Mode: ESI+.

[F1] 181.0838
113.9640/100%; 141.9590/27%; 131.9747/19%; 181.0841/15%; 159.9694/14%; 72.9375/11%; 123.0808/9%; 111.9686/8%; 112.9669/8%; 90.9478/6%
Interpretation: Likely inorganic or metal-containing ion. Observed at 2.5 min.

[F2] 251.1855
59.0496/100% C3H7O+; 117.0913/12% C6H13O2+; 57.0340/6% C3H5O+
Interpretation: Tentatively Tetrapropylene glycol, CC(O)COC(C)COC(C)COC(C)CO (C12H26O5, [M+H]+). Observed at 2.7 min.
Structure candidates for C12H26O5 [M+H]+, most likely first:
- Tetrapropylene glycol, CC(O)COC(C)COC(C)COC(C)CO (0.53)
- CC(O)COCC(C)OC(C)COCC(C)O (0.07)
- 1-[2-[2-(2-hydroxypropoxy)propoxy]propoxy]propan-2-ol, CC(O)COCC(C)OCC(C)OCC(C)O (0.06)
- 3-[3-[3-(3-hydroxypropoxy)propoxy]propoxy]propan-1-ol, OCCCOCCCOCCCOCCCO (0.04)
- none of these (0.30)

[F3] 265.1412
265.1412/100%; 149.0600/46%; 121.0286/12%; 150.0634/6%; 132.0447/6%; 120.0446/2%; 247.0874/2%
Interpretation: Ion formula C13H22NaO4+; adduct and structure open. This ion alone may not settle the call. Observed at 3.6 min.

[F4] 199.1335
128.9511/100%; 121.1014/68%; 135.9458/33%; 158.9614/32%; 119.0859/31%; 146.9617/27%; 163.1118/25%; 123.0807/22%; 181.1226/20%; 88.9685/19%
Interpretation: Best ion formula, uncertain: C11H19O3+. This spectrum alone may not be enough to confirm it. Much of the strong signal is not assigned to this ion. Observed at 3.3 min.

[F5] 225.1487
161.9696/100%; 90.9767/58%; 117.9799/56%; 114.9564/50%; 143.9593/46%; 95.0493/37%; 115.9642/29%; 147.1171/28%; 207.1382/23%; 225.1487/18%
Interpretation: Ion formula C13H21O3+; adduct and structure open. A better scan would help confirm this. Much of the strong signal is not assigned to this ion. Observed at 3.5 min.

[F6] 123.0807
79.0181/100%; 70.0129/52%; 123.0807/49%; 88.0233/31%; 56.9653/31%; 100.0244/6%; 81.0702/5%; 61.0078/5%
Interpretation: C8H11O+; most likely C8H10O as [M+H]+. No structure assigned. Observed at 3.8 min.

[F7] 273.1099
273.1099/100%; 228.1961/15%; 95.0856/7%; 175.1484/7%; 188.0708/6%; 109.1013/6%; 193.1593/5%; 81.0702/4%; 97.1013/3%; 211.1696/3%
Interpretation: Low-mass fragments fit 109.1013 C8H13+, 97.1013 C7H13+, 95.0856 C7H11+, 81.0702 C6H9+. Formula: undetermined. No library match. Observed at 4.1 min.

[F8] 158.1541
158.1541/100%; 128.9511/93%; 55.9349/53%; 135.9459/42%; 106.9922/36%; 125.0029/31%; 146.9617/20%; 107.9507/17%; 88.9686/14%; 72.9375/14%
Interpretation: Best ion formula, uncertain: C9H20NO+. This spectrum alone may not be enough to confirm it. Much of the strong signal is not assigned to this ion. Observed at 3.5 min.

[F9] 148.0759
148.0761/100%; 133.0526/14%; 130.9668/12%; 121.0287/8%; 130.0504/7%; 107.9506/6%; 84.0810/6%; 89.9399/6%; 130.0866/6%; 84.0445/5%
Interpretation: Best ion formula, uncertain: C9H10NO+. Observed at 4.0 min.

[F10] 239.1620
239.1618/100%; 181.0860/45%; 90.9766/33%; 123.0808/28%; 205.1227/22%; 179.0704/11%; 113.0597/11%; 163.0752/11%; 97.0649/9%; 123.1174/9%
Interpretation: Formula: undetermined. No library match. Observed at 3.2 min.

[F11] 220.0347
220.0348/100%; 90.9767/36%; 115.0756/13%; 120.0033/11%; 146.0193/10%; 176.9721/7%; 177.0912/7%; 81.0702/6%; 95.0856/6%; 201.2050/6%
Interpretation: Formula: undetermined. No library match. Observed at 3.1 min.

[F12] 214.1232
214.1230/100% C14H16NO+ precursor; 186.0918/23% C12H12NO+ loss of C2H4; 97.0649/4% C6H9O+; 99.0442/4%; 95.0856/3% C7H11+; 187.0949/3%; 109.1014/2% C8H13+; 123.0806/2% C8H11O+ loss of C6H5N; 100.1122/2%; 88.0757/2% C4H10NO+
Interpretation: Best ion formula, uncertain: C14H16NO+. Observed at 3.0 min.

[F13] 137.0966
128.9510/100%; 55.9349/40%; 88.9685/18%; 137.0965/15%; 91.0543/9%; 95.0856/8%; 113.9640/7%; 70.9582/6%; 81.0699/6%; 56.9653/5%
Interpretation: C9H13O+; most likely C9H12O as [M+H]+. No structure assigned. Much of the strong signal is not assigned to this ion. Observed at 2.9 min.

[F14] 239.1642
163.0755/100%; 105.0337/90% C7H5O+; 59.0497/80% C3H7O+; 90.9767/25%; 95.0493/19% C6H7O+; 221.1537/19% C14H21O2+ loss of H2O; 164.0791/13%; 239.1647/13% C14H23O3+ precursor; 123.0807/10% C8H11O+; 81.0701/8% C6H9+
Interpretation: Ion formula C14H23O3+; adduct and structure open. A better scan would help confirm this. Observed at 3.9 min.

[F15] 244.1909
170.0601/100%; 169.0860/72%; 109.0649/43% C7H9O+; 123.0808/28% C8H11O+; 81.0701/26% C6H9+; 209.1538/23% C13H21O2+ loss of H2O + NH3; 173.1328/22% C13H17+ loss of H9NO3; 193.1230/18%; 95.0855/18% C7H11+; 176.9720/17%
Interpretation: C13H26NO3+; most likely C13H22O3 as [M+NH4]+. No structure assigned. Observed at 3.3 min.

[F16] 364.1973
57.0704/100% C4H9+; 113.1326/10% C8H17+; 135.1172/10% C10H15+; 153.1275/8% C10H17O+; 137.1329/6% C10H17+; 220.0349/5%; 58.0737/4%
Interpretation: C16H30NO8+; most likely C16H26O8 as [M+NH4]+. No structure assigned. Class: Organooxygen compounds. A better scan would help confirm this. Observed at 3.0 min.

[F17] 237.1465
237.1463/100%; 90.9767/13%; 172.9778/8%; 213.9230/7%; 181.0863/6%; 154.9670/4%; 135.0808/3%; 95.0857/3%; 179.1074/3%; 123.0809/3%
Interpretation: Low-mass fragments fit 95.0857 C7H11+. Formula: undetermined. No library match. Observed at 4.1 min.

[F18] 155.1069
109.1014/100% C8H13+ loss of CH2O2; 67.0546/41% C5H7+ loss of C4H8O2; 113.9639/28%; 95.0856/11% C7H11+ loss of C2H4O2; 155.1070/11% C9H15O2+ precursor; 72.9375/11%; 126.9558/9%; 81.0701/9% C6H9+ loss of C3H6O2; 110.1047/9%; 115.9644/8%
Interpretation: C9H15O2+; most likely C9H14O2 as [M+H]+. No structure assigned. Observed at 3.0 min.

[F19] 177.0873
102.0551/100% C4H8NO2+ loss of C2H5NO2; 56.0500/26% C3H6N+; 128.9510/11%; 177.0872/10% C6H13N2O4+ precursor; 103.0584/5%; 131.0819/5% C5H11N2O2+ loss of CH2O2
Interpretation: Likely Ethylenediaminediacetic acid, O=C(O)CNCCNCC(=O)O (C6H12N2O4, [M+H]+). Class: Carboxylic acids and derivatives. Observed at 3.8 min.
Structure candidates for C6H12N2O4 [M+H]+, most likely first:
- Ethylenediaminediacetic acid, O=C(O)CNCCNCC(=O)O (0.71)
- 2-[2-aminoethyl(carboxymethyl)amino]acetic acid, NCCN(CC(=O)O)CC(=O)O (0.11)
- none of these (0.18)

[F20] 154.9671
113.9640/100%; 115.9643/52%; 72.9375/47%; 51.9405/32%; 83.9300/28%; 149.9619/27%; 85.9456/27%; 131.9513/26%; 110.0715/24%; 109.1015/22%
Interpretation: Likely inorganic or metal-containing ion. Observed at 4.1 min.

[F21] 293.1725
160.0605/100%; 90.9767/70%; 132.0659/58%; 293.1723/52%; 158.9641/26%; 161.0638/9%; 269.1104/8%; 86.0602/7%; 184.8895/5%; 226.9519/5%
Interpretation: Ion formula C15H26NaO4+; adduct and structure open. This ion alone may not settle the call. Much of the strong signal is not assigned to this ion. Observed at 4.2 min.

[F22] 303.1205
303.1205/100% C15H20NaO5+ precursor; 95.0856/20% C7H11+; 203.1797/18%; 109.1014/14% C8H13+; 90.9767/13%; 121.1014/11% C9H13+; 208.8836/10%; 189.1126/9% C9H17O4+; 249.1850/9%; 125.0965/7% C8H13O+
Interpretation: Best ion formula, uncertain: C15H20NaO5+. Observed at 4.1 min.

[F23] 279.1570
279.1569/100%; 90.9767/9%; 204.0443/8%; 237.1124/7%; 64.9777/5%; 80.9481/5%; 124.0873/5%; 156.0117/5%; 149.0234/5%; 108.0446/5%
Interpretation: Best ion formula, uncertain: C14H24NaO4+. This ion alone may not settle the call. Observed at 3.9 min.

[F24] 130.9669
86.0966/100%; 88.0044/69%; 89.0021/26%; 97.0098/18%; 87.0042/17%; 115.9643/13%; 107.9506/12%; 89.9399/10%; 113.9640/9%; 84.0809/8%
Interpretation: Formula: undetermined. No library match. Observed at 3.3 min.

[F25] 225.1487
90.9767/100%; 161.1326/80% C12H17+ loss of CH2O2 + H2O; 95.0856/49% C7H11+; 161.9697/41%; 81.0701/41% C6H9+; 119.0859/31% C9H11+; 117.9800/28%; 114.9565/28%; 123.0807/25% C8H11O+; 105.0701/24% C8H9+
Interpretation: Ion formula C13H21O3+; adduct and structure open. Observed at 4.0 min.
Structure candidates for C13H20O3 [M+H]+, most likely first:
- 3-non-8-enyloxolane-2,5-dione, C=CCCCCCCCC1CC(=O)OC1=O (0.09)
- 1-oxacyclotetradec-11-ene-2,14-dione, O=C1CC=CCCCCCCCCC(=O)O1 (0.09)
- none of these (0.82)

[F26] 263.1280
149.0599/100% C9H9O2+; 175.1120/46% C12H15O+ loss of C3H4O3; 121.0287/22% C7H5O2+; 203.1069/16% C13H15O2+ loss of C2H4O2; 147.0806/14% C10H11O+; 175.0758/13% C11H11O2+ loss of C4H8O2; 263.1278/10% C15H19O4+ precursor; 128.9538/9%; 150.0632/9%; 176.1155/8%
Interpretation: Tentatively methyl 1-(4-ethoxybenzoyl)cyclobutane-1-carboxylate, CCOc1ccc(C(=O)C2(C(=O)OC)CCC2)cc1 (C15H18O4, [M+H]+). Observed at 4.1 min.
Structure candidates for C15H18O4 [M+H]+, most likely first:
- methyl 1-(4-ethoxybenzoyl)cyclobutane-1-carboxylate, CCOc1ccc(C(=O)C2(C(=O)OC)CCC2)cc1 (0.59)
- none of these (0.41)

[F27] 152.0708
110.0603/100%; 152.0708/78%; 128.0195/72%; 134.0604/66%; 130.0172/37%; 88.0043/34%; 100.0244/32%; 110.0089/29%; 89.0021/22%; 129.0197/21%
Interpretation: C8H10NO2+; most likely C8H9NO2 as [M+H]+. No structure assigned. Much of the strong signal is not assigned to this ion. Observed at 3.2 min.

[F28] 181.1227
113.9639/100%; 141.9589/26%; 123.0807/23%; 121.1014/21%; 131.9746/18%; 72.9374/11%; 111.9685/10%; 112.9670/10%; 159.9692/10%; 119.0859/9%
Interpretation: Ion formula C11H17O2+; adduct and structure open. A better scan would help confirm this. Much of the strong signal is not assigned to this ion. Observed at 3.3 min.

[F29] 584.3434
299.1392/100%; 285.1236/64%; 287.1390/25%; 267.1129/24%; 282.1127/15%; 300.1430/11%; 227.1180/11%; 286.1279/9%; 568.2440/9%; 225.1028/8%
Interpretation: Best ion formula, uncertain: C30H50NO10+. A better scan would help confirm this. Observed at 3.9 min.

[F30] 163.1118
107.0493/100% C7H7O+ loss of C4H8; 135.0808/52% C9H11O+ loss of C2H4; 163.1118/34% C11H15O+ precursor; 108.0527/7%; 136.0843/6%; 100.0245/4%
Interpretation: Ion formula C11H15O+; adduct and structure open. A better scan would help confirm this. Observed at 3.9 min.

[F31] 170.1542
170.1542/100% C10H20NO+ precursor; 57.0704/37% C4H9+; 148.9773/28%; 130.9668/27%; 100.1122/26% C6H14N+ loss of C4H6O; 71.0859/16% C5H11+ loss of C5H9NO; 58.0293/14% C2H4NO+; 93.0700/14% C7H9+ loss of C3H11NO; 111.0807/13% C7H11O+ loss of C3H9N; 142.1469/13%
Interpretation: Best ion formula, uncertain: C10H20NO+. Observed at 2.6 min.

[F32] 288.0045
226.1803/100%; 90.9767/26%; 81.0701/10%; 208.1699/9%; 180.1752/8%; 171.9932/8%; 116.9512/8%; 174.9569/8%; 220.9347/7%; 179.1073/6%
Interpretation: Low-mass fragments fit 81.0701 C6H9+. Formula: undetermined. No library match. Observed at 3.8 min.

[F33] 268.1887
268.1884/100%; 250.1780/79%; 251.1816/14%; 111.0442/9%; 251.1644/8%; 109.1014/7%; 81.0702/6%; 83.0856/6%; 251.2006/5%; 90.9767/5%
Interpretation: Precursor loses H2O to 250.1780. Low-mass fragments fit 83.0856 C6H11+. Ranked ion formulas (unconfirmed): C13H27NNaO3+ (71% of fragment height). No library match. Observed at 4.1 min.

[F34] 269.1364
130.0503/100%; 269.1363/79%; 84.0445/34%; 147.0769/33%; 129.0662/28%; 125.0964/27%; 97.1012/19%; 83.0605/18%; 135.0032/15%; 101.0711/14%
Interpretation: Ion formula C12H22NaO5+; adduct and structure open. This ion alone may not settle the call. Much of the strong signal is not assigned to this ion. Observed at 3.0 min.

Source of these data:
Sample origin: Homo sapiens
Acquired on: Q Exactive
Study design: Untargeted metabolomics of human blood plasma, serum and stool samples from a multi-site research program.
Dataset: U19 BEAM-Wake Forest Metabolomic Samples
